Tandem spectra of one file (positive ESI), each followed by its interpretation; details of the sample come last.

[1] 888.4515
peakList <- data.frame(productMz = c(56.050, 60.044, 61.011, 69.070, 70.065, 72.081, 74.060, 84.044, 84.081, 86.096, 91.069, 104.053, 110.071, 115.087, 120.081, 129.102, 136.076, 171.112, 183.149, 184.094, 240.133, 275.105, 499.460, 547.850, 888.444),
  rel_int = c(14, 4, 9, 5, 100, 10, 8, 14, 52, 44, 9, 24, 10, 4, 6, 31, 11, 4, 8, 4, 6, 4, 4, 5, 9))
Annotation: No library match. No confident formula. Low-mass fragments fit 136.076 C8H10NO+, 129.102 C6H13N2O+, 120.081 C8H10N+, 110.071 C5H8N3+, 86.096 C5H12N+, 84.081 C5H10N+, 84.044 C4H6NO+, 74.060 C3H8NO+, 72.081 C4H10N+, 70.065 C4H8N+, 56.050 C3H6N+. Often a marker: 86.096 (leucine or isoleucine immonium), 84.081 (lysine or pipecolate immonium), 70.065 (proline immonium); isomers are possible. Retention time: 4.1 min.

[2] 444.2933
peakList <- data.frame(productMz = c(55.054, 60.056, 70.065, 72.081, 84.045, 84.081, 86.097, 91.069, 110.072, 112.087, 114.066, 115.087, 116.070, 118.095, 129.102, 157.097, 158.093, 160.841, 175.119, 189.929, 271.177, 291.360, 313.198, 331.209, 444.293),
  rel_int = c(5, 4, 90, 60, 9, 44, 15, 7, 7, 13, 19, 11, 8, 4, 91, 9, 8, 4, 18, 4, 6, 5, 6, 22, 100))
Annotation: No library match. No confident formula. Low-mass fragments fit 157.097 C7H13N2O2+, 129.102 C6H13N2O+, 116.070 C5H10NO2+, 115.087 C5H11N2O+, 114.066 C4H8N3O+, 110.072 C5H8N3+, 86.097 C5H12N+, 84.081 C5H10N+, 84.045 C4H6NO+, 72.081 C4H10N+, 70.065 C4H8N+, 55.054 C4H7+. Often a marker: 86.097 (leucine or isoleucine immonium), 84.081 (lysine or pipecolate immonium), 70.065 (proline immonium); isomers are possible. Retention time: 3.5 min.

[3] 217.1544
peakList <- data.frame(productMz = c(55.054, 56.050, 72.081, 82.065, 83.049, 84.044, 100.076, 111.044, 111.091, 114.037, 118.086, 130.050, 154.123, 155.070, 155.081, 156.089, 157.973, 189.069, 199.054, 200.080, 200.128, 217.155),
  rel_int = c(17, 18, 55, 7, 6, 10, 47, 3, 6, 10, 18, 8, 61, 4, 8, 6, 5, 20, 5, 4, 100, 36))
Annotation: Tentatively 2-(5-aminopentanoylamino)-3-methylbutanoic acid, CC(C)C(NC(=O)CCCCN)C(=O)O (C10H20N2O3, [M+H]+). Likely class: Carboxylic acids and derivatives. Retention time: 1.6 min.
Possible structures for C10H20N2O3 [M+H]+ (probability): 2-(5-aminopentanoylamino)-3-methylbutanoic acid, CC(C)C(NC(=O)CCCCN)C(=O)O (0.61); 2-(5-aminopentanoylamino)pentanoic acid, CCCC(NC(=O)CCCCN)C(=O)O (0.05); something else (0.34)
Peak formulas, by exact mass: 55.054: C4H7+; 56.050: C3H6N+; 72.081: C4H10N+; 82.065: C5H8N+; 83.049: C5H7O+; 84.044: C4H6NO+; 100.076: C5H10NO+; 111.091: C6H11N2+; 118.086: C5H12NO2+ (C5H9NO lost); 130.050: C5H8NO3+ (C5H13N lost); 154.123: C9H16NO+ (CH5NO2 lost); 155.081: C7H11N2O2+ (C3H10O lost); 200.128: C10H18NO3+ (NH3 lost); 217.155: C10H21N2O3+ precursor

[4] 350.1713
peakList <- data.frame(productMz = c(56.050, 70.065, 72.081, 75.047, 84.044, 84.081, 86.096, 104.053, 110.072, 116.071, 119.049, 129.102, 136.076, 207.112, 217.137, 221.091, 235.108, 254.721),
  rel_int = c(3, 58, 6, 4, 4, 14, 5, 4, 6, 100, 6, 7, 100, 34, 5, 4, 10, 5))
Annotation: [M+H]+ of C17H23N3O5; probably Ala-Tyr-Pro, CC(N)C(=O)NC(Cc1ccc(O)cc1)C(=O)N1CCCC1C(=O)O or a near isomer. Likely class: Carboxylic acids and derivatives. Retention time: 3.1 min.
Possible structures for C17H23N3O5 [M+H]+ (probability): Ala-Tyr-Pro, CC(N)C(=O)NC(Cc1ccc(O)cc1)C(=O)N1CCCC1C(=O)O (0.71); something else (0.29)
Peak formulas, by exact mass: 70.065: C4H8N+; 72.081: C4H10N+; 84.044: C4H6NO+; 84.081: C5H10N+; 86.096: C5H12N+; 110.072: C5H8N3+; 116.071: C5H10NO2+; 119.049: C8H7O+; 129.102: C6H13N2O+; 136.076: C8H10NO+; 207.112: C11H15N2O2+; 221.091: C11H13N2O3+; 235.108: C12H15N2O3+

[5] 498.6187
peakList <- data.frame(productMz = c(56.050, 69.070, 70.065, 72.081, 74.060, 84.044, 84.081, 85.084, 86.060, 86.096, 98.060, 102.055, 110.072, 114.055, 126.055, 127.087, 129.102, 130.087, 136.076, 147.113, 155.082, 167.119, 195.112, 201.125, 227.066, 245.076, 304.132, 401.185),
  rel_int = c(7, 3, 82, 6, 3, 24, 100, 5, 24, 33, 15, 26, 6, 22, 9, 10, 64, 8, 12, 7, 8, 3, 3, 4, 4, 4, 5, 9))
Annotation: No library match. No confident formula. Low-mass fragments fit 155.082 C7H11N2O2+, 147.113 C6H15N2O2+, 136.076 C8H10NO+, 129.102 C6H13N2O+, 127.087 C6H11N2O+, 126.055 C6H8NO2+, 114.055 C5H8NO2+, 102.055 C4H8NO2+, 98.060 C5H8NO+, 86.096 C5H12N+, 86.060 C4H8NO+, 84.081 C5H10N+, 84.044 C4H6NO+, 72.081 C4H10N+, 70.065 C4H8N+, 56.050 C3H6N+. Often a marker: 86.096 (leucine or isoleucine immonium), 84.081 (lysine or pipecolate immonium), 84.044 (glutamate or glutamine fragment); isomers are possible. Retention time: 3.5 min.

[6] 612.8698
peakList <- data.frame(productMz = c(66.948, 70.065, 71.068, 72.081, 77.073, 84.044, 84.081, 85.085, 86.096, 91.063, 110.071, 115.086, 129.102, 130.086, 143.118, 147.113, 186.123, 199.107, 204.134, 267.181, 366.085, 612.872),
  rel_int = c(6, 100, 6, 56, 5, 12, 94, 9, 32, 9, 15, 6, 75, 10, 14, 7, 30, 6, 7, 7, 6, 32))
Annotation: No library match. No confident formula. Low-mass fragments fit 147.113 C6H15N2O2+, 143.118 C7H15N2O+, 130.086 C6H12NO2+, 129.102 C6H13N2O+, 115.086 C5H11N2O+, 110.071 C5H8N3+, 86.096 C5H12N+, 84.081 C5H10N+, 84.044 C4H6NO+, 72.081 C4H10N+, 70.065 C4H8N+. Often a marker: 86.096 (leucine or isoleucine immonium), 84.081 (lysine or pipecolate immonium), 70.065 (proline immonium); isomers are possible. Retention time: 3.8 min.

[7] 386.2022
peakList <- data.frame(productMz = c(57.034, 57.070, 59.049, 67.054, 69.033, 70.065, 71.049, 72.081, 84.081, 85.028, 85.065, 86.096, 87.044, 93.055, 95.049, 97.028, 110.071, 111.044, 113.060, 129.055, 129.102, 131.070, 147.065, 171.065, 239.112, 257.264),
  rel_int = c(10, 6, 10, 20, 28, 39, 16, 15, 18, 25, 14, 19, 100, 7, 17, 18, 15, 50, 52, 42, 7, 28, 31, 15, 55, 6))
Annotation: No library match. Tentative formulas, best first: C15H32NO10+, score 0.58. If C15H32NO10+: assigned ions: 239.112 C9H19O7+, 171.065 C8H11O4+, 147.065 C6H11O4+, 131.070 C6H11O3+, 129.055 C6H9O3+, 113.060 C6H9O2+, 111.044 C6H7O2+, 97.028 C5H5O2+, 95.049 C6H7O+, 93.055 C3H9O3+, 87.044 C4H7O2+, 85.065 C5H9O+, 85.028 C4H5O2+, 71.049 C4H7O+, 69.033 C4H5O+, 67.054 C5H7+, 59.049 C3H7O+, 57.070 C4H9+, 57.034 C3H5O+. Retention time: 3.2 min.

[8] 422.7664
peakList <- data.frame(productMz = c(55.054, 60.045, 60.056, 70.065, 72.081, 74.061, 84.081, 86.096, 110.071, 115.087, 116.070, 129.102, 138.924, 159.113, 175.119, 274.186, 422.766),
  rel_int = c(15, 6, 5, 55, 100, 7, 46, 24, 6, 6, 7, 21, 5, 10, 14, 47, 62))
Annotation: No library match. No confident formula. Low-mass fragments fit 159.113 C7H15N2O2+, 116.070 C5H10NO2+, 115.087 C5H11N2O+, 110.071 C5H8N3+, 86.096 C5H12N+, 84.081 C5H10N+, 74.061 C3H8NO+, 72.081 C4H10N+, 70.065 C4H8N+, 60.045 C2H6NO+, 55.054 C4H7+. Often a marker: 86.096 (leucine or isoleucine immonium), 84.081 (lysine or pipecolate immonium), 70.065 (proline immonium); isomers are possible. Retention time: 3.2 min.

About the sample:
Species: Mus musculus
MS platform: Q Exactive
Material: cecum
Extract: 70% methanol
Genotype: Baat knockout
Study: BAAT knockout mouse metabolome
